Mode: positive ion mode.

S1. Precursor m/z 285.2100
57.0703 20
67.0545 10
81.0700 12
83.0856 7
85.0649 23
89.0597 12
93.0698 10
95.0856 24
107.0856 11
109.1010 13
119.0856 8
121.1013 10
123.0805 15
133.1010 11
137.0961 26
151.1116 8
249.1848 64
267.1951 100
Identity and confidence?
Ion formula probably C12H30NO6+. What was isolated is the M+1 isotope of that ion. tR 3.4 min.

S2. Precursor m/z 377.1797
67.0547 17 C5H7+
69.0338 100 C4H5O+
81.0701 21 C6H9+
87.0441 15 C4H7O2+
93.0700 7 C7H9+
95.0493 8 C6H7O+
95.0857 15 C7H11+
99.0440 16 C5H7O2+
101.0599 21 C5H9O2+
107.0855 14 C8H11+
109.0649 17 C7H9O+
109.1012 20 C8H13+
121.1012 18 C9H13+
123.0801 8 C8H11O+
131.0861 7 C10H11+
155.0704 23 C8H11O3+
305.2487 8
323.2573 7
What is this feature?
Ion C17H29O9+, likely [M+H]+ of C17H28O9; structure open. Class: Carboxylic acids and derivatives. This scan alone may not settle the call. tR 3.1 min.
Structure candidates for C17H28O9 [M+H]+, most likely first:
COC(=O)CC(C)OC(=O)CC(C)OC(=O)CC(C)OC(=O)CC(C)O (in silico), p=0.12
COC(C)CC(=O)OC(C)CC(=O)OC(C)CC(=O)OC(C)CC(=O)O (in silico), p=0.03
other, p=0.85

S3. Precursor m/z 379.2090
55.0548 3 C4H7+
57.0341 3 C3H5O+
67.0547 9 C5H7+
79.0544 7 C6H7+
81.0699 13 C6H9+
91.0542 3 C7H7+
93.0698 8 C7H9+
95.0855 10 C7H11+
107.0856 7 C8H11+
109.1012 11 C8H13+
119.0857 4 C9H11+
121.1011 15 C9H13+
123.1170 4 C9H15+
133.1010 3 C10H13+
147.0799 6 C10H11O+
251.1995 8 C16H27O2+
325.2367 7
379.2091 100 C19H32NaO6+ precursor
Identity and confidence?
Ion formula probably C19H32NaO6+. This ion alone may not settle the call. tR 3.4 min.

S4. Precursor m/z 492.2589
69.0339 7 C4H5O+
81.0336 2
83.0495 2
87.0438 2
91.0542 2
106.0777 18 C8H10+•
107.0856 2
111.0440 5 C6H7O2+
119.0855 100 C9H11+
120.0885 2
129.0547 6 C6H9O3+
133.0646 14 C9H9O+
135.0805 12 C9H11O+
147.0651 6 C6H11O4+
151.0754 26 C9H11O2+
167.0704 18 C9H11O3+
313.1275 2
447.2021 4 C24H31O8+ (loss of C2H7N)
Identity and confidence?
Ion formula probably C26H38NO8+. tR 3.2 min.

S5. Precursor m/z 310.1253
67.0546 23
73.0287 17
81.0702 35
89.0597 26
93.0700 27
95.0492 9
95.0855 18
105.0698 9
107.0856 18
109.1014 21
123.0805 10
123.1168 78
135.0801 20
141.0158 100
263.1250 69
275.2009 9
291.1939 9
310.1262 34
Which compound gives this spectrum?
Fragments with one fitting formula: 123.1168 C9H15+, 123.0805 C8H11O+, 109.1014 C8H13+, 107.0856 C8H11+, 105.0698 C8H9+, 95.0855 C7H11+, 95.0492 C6H7O+, 93.0700 C7H9+, 89.0597 C4H9O2+, 81.0702 C6H9+, 73.0287 C3H5O2+, 67.0546 C5H7+. Commonly read as 89.0597 (polyethylene glycol unit), though other structures fit. tR 3.4 min.

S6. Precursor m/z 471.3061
62.0604 4
81.0700 5 C6H9+
84.0808 3
87.0443 1
89.0598 1
102.0913 100 C5H12NO+
103.0948 3
123.1168 17 C9H15+
128.1068 4 C7H14NO+
184.1697 5 C11H22NO+
205.1223 2
424.3085 2
471.3066 27 C24H43N2O7+ precursor
What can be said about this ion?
Ion formula probably C24H43N2O7+. tR 3.1 min.

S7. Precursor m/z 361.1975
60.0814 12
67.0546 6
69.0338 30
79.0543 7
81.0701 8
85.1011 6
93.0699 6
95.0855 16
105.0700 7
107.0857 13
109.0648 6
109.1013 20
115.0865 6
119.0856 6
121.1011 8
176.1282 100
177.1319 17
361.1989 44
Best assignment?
Ion formula probably C19H30NaO5+. This ion alone may not settle the call. tR 3.3 min.

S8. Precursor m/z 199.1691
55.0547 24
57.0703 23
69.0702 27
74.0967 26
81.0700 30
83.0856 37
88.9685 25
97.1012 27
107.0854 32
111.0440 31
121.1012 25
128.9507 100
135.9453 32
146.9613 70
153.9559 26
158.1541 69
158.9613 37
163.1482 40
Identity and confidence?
Composition C12H23O2+; not identified further. Much of the strong signal is not assigned to this ion. tR 3.3 min.

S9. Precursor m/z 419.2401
69.0338 2 C4H5O+
71.0858 1 C5H11+
81.0701 1 C6H9+
93.0699 1 C7H9+
95.0856 1 C7H11+
105.0698 7 C8H9+
107.0855 1 C8H11+
109.1011 3 C8H13+
119.0855 11 C9H11+
120.0890 3
121.0647 4 C8H9O+
125.0963 1 C8H13O+
135.0801 2 C9H11O+
144.0658 1
147.0647 1 C6H11O4+
187.1327 1 C10H19O3+
360.9121 1
419.2404 100 C22H36NaO6+ precursor
Annotation?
Ion C22H36NaO6+, likely [M+Na]+ of C22H36O6; structure open. This scan alone may not settle the call. tR 3.7 min.

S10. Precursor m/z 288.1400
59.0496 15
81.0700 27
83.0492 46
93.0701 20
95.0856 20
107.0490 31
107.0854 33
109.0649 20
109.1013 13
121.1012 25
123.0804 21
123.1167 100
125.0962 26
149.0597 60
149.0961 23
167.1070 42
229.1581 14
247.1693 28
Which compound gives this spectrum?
Fragments with one fitting formula: 167.1070 C10H15O2+, 149.0961 C10H13O+, 125.0962 C8H13O+, 123.1167 C9H15+, 123.0804 C8H11O+, 121.1012 C9H13+, 109.1013 C8H13+, 109.0649 C7H9O+, 107.0854 C8H11+, 107.0490 C7H7O+, 95.0856 C7H11+, 93.0701 C7H9+, 83.0492 C5H7O+, 81.0700 C6H9+, 59.0496 C3H7O+. tR 3.4 min.

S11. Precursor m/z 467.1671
69.0338 52 C4H5O+
83.0495 5 C5H7O+
87.0441 5 C4H7O2+
89.0598 17 C4H9O2+
99.0438 9 C5H7O2+
101.0708 5
107.0854 5 C8H11+
109.1012 5 C8H13+
119.0856 19 C9H11+
120.0893 6
123.0416 6 C5H8NaO2+
133.0860 6 C6H13O3+
141.0541 7 C7H9O3+
155.0694 6 C8H11O3+
214.7698 4
268.2483 5
426.1061 4
467.1666 100 C24H28NaO8+ precursor
What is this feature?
Ion formula probably C24H28NaO8+. tR 3.2 min.

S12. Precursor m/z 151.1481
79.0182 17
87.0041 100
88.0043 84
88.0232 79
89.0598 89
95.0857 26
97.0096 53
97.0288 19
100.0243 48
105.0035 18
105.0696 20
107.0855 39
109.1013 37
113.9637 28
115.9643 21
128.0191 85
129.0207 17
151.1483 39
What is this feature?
Composition C11H19+; not identified further. This scan alone may not settle the call. Much of the strong signal is not assigned to this ion. tR 3.4 min.

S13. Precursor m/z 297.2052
69.0337 6 C4H5O+
71.0494 5 C4H7O+
81.0700 5 C6H9+
87.0440 4
93.0698 4
95.0855 6 C7H11+
105.0699 4
107.0855 5 C8H11+
109.1012 4
121.1012 4
133.0648 100 C9H9O+
134.0681 5
137.0961 15 C9H13O+
181.1590 5 C12H21O+
232.9285 5
233.1901 6 C16H25O+ (loss of CH2O2 + H2O)
261.1849 10 C17H25O2+ (loss of 2 H2O)
279.1952 24 C17H27O3+ (loss of H2O)
What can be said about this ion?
Ion formula probably C17H29O4+. This scan alone may not settle the call. tR 3.8 min.

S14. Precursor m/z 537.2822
75.9032 5
93.0697 4 C7H9+
148.1131 5
197.8227 5
198.1844 5
220.9386 5
227.1062 10 C15H15O2+
299.0638 6
351.1563 9 C20H24NaO4+
376.1837 6
381.2027 100 C22H30NaO4+
382.2083 10
383.1823 28 C21H28NaO5+
444.1030 6
475.0546 6
505.2567 95 C29H38NaO6+ (loss of CH4O)
506.2579 8
537.2821 86 C30H42NaO7+ precursor
Annotation?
Ion formula probably C30H42NaO7+. tR 3.8 min.
Structure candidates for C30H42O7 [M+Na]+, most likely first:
Stigmatellin, CC=C(C)C=CC=CC(OC)C(C)C(OC)C(C)CCc1oc2c(O)c(OC)cc(OC)c2c(=O)c1C, p=0.34
COC1OC(C)(C2CC(C)=C(C)C(=O)O2)C2CCC3C4CC(O)C5(OC)CC=CC(=O)C5(C)C4CCC132, p=0.06
COC1CC(=O)C2(C)C3CCC45C(OC)OC(C)(C6CC(C)=C(C)C(=O)O6)C4CCC5C3CC3OC32C1, p=0.04
other, p=0.56

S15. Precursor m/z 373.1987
67.0544 3 C5H7+
73.0287 13 C3H5O2+
81.0699 6 C6H9+
89.0596 18
93.0701 3 C7H9+
95.0856 3 C7H11+
105.0701 2 C8H9+
109.1010 3 C8H13+
121.1013 3 C9H13+
133.0857 12
145.1017 2 C11H13+
177.1129 3
245.1144 6 C13H18NaO3+
247.1695 3 C16H23O2+
265.1800 3 C16H25O3+
355.1557 3
355.2635 3
373.1985 100 C20H30NaO5+ precursor
What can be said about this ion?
Ion formula probably C20H30NaO5+. tR 3.4 min.

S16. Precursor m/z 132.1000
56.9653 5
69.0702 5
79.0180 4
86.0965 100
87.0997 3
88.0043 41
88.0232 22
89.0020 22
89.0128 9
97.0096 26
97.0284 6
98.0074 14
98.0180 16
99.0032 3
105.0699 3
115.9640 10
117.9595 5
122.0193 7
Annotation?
Composition C6H14NO2+; not identified further. Much of the strong signal is not assigned to this ion. tR 3.3 min.

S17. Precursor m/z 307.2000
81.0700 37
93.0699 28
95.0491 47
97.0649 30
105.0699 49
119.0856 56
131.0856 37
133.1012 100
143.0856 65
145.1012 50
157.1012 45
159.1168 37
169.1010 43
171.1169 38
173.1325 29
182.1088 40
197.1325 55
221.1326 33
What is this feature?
Fragments with one fitting formula: 173.1325 C13H17+, 171.1169 C13H15+, 159.1168 C12H15+, 157.1012 C12H13+, 145.1012 C11H13+, 143.0856 C11H11+, 133.1012 C10H13+, 131.0856 C10H11+, 119.0856 C9H11+, 105.0699 C8H9+, 97.0649 C6H9O+, 95.0491 C6H7O+, 93.0699 C7H9+, 81.0700 C6H9+. tR 3.6 min.

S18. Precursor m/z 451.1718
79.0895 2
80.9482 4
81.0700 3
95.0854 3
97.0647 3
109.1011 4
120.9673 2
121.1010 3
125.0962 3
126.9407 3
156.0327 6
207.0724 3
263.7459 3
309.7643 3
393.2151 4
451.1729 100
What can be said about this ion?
Ion formula probably C24H28NaO7+. This ion alone may not settle the call. tR 3.4 min.

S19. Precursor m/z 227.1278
67.0545 22 C5H7+
81.0700 39 C6H9+
83.0858 27 C6H11+
84.9597 58
93.0699 31 C7H9+
95.0854 49 C7H11+
107.0854 29 C8H11+
109.1012 39 C8H13+
121.1013 23 C9H13+
135.1167 59 C10H15+ (loss of C2H4O4)
143.9969 22
145.1015 38 C11H13+ (loss of CH6O4)
162.0070 51
163.1120 75 C11H15O+ (loss of CH2O2 + H2O)
163.9402 36
181.1227 21 C11H17O2+ (loss of CH2O2)
181.9511 23
227.1269 100 C12H19O4+ precursor
Annotation?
Ion formula probably C12H19O4+. tR 3.4 min.

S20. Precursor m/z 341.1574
67.0547 14 C5H7+
81.0698 21 C6H9+
85.1011 21 C6H13+
87.0441 15 C4H7O2+
91.0542 16 C7H7+
93.0697 19 C7H9+
95.0853 17 C7H11+
105.0700 22 C8H9+
107.0853 16 C8H11+
109.1011 18 C8H13+
113.0960 29 C7H13O+
123.0804 21 C8H11O+
125.0958 35 C8H13O+
133.1008 21 C10H13+
151.0752 17 C9H11O2+
223.0939 48 C10H16NaO4+
249.1849 32
341.1574 100 C15H26NaO7+ precursor
Annotation?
Ion C15H26NaO7+, likely [M+Na]+ of C15H26O7; structure open. This scan alone may not settle the call. tR 3.2 min.

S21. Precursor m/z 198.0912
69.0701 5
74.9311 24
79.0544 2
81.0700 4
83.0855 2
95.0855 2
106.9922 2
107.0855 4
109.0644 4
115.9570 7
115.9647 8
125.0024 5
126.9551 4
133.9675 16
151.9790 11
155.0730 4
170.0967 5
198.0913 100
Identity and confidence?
Reads as calcium adduct ion (CaC7H16N3O+). tR 3.5 min.

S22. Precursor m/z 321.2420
69.0701 3
81.0700 5 C6H9+
95.0856 4
107.0854 5 C8H11+
109.1012 11 C8H13+
119.0855 4
121.1011 6 C9H13+
133.1012 6 C10H13+
135.1168 12 C10H15+
137.0961 5 C9H13O+
147.1170 7 C11H15+
151.1117 5 C10H15O+
163.1117 11 C11H15O+
257.2253 4
275.2365 34 C19H31O+ (loss of CH2O2)
303.2312 100 C20H31O2+ (loss of H2O)
304.2343 10
321.2414 3 C20H33O3+ precursor
Which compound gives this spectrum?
[M+H]+ of C20H32O3; a weak lead is 12,15-Epoxy-13,14-dimethyloctadeca-12,14,16-trienoic acid, CC=Cc1oc(CCCCCCCCCCC(=O)O)c(C)c1C or something close to it. tR 3.7 min.
Structure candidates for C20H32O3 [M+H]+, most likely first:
12,15-Epoxy-13,14-dimethyloctadeca-12,14,16-trienoic acid, CC=Cc1oc(CCCCCCCCCCC(=O)O)c(C)c1C, p=0.57
6-Oxocativic acid, CC1=CC(=O)C2C(C)(C)CCCC2(C)C1CCC(C)CC(=O)O, p=0.06
other, p=0.37

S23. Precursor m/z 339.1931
67.0547 13 C5H7+
79.0544 8 C6H7+
81.0702 14 C6H9+
87.0445 5 C4H7O2+
93.0700 8 C7H9+
95.0856 8 C7H11+
105.0696 6 C8H9+
107.0853 5 C8H11+
109.1017 5 C8H13+
121.1013 6 C9H13+
123.0806 6 C8H11O+
125.0968 6 C8H13O+
149.0963 5 C10H13O+
163.1118 6 C11H15O+
165.0898 5
223.1310 8 C11H20NaO3+
265.1795 22 C16H25O3+ (loss of C4H3Na)
339.1942 100 C20H28NaO3+ precursor
Identity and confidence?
Ion formula probably C20H28NaO3+. tR 3.3 min.

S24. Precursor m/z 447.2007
69.0338 6 C4H5O+
81.0336 3
83.0494 3
106.0777 3
107.0855 4 C8H11+
109.1014 4
111.0438 3
119.0855 42 C9H11+
120.0889 14
129.0546 3
133.0647 100 C9H9O+
134.0680 6
135.0804 3
149.0601 5 C9H9O2+
150.0630 2
151.0753 7 C9H11O2+
279.1223 3
297.1320 4 C15H21O6+
What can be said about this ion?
Ion C24H31O8+, likely [M+H]+ of C24H30O8; structure open. tR 3.3 min.
Structure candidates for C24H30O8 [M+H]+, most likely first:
COc1ccc(C2OC3COC(c4ccc(C)c(C)c4)OC3C(C(O)CO)O2)cc1OC, p=0.12
COc1ccc(C2OCC3OC(c4ccc(C)c(C)c4)OC(C(O)CO)C3O2)cc1OC, p=0.09
other, p=0.79

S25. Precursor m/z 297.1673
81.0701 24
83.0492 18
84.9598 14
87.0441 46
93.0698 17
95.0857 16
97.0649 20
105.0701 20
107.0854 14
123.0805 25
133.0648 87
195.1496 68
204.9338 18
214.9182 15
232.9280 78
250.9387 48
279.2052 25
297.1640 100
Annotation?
Fragments with one fitting formula: 107.0854 C8H11+, 105.0701 C8H9+, 97.0649 C6H9O+, 95.0857 C7H11+, 93.0698 C7H9+, 87.0441 C4H7O2+, 83.0492 C5H7O+, 81.0701 C6H9+. tR 3.1 min.

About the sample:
Source given for the study: environmental samples
Instrument: Q Exactive
Preparation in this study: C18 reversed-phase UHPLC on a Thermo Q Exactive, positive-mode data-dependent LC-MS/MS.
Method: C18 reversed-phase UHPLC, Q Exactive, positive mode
Study: EMP 500 Metabolomics
